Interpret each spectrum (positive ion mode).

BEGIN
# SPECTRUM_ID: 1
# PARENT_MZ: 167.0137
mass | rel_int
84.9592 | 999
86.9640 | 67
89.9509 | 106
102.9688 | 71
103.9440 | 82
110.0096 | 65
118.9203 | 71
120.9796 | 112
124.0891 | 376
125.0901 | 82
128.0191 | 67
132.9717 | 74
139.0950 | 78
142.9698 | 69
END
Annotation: Reads as calcium adduct ion (CaC5H7N2O2+). Estimated probability 0.89. Elutes at 6.8 min.

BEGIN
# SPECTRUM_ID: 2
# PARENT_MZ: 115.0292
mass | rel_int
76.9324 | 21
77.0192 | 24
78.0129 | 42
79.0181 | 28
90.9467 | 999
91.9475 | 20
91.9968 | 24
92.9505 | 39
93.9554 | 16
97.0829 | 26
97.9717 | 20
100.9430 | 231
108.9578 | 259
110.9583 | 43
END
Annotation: Likely inorganic or metal-containing ion. Estimated probability 0.80. Elutes at 6.8 min.

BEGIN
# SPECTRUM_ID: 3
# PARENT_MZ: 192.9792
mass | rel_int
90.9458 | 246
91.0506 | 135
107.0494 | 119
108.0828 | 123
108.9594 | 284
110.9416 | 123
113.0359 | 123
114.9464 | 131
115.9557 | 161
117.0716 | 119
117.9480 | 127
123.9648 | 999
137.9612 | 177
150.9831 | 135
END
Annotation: Likely inorganic or metal-containing ion. This scan alone may not settle the call. Estimated probability 0.78. Elutes at 6.9 min.

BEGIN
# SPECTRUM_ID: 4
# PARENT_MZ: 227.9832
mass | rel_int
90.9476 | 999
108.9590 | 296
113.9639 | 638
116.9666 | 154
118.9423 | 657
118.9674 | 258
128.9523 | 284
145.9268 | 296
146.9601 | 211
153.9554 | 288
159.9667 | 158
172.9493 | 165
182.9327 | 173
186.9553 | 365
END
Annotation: Likely inorganic or metal-containing ion. This scan alone may not settle the call. Estimated probability 0.78. Elutes at 6.9 min.

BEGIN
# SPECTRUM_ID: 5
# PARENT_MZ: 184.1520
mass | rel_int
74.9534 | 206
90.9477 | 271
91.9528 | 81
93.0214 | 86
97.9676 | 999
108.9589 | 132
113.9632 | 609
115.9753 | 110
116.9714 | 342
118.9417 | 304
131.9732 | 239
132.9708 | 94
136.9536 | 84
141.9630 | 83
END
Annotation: Likely inorganic or metal-containing ion. This scan alone may not settle the call. Estimated probability 0.78. Elutes at 6.9 min.

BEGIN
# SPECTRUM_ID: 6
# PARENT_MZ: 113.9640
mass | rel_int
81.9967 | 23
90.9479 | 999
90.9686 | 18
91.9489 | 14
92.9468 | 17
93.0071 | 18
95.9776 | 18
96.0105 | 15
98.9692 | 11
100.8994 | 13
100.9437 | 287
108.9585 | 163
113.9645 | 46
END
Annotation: Reads as iron adduct ion (FeC2H4NO+). Estimated probability 0.96. Elutes at 6.9 min.

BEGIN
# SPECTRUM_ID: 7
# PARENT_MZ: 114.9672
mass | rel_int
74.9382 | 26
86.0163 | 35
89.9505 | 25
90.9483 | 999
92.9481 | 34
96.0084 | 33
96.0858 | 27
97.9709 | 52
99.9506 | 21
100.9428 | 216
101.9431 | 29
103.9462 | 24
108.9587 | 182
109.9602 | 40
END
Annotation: Likely inorganic or metal-containing ion. Estimated probability 0.80. Elutes at 6.9 min.

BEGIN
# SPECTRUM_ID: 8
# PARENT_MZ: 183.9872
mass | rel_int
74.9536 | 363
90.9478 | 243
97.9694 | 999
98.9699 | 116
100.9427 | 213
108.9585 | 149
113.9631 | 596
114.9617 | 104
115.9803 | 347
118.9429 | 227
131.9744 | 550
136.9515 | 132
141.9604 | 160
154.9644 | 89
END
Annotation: Likely inorganic or metal-containing ion. Estimated probability 0.80. Elutes at 7.0 min.

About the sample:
Organism: Mus musculus
MS platform: maXis
Sample: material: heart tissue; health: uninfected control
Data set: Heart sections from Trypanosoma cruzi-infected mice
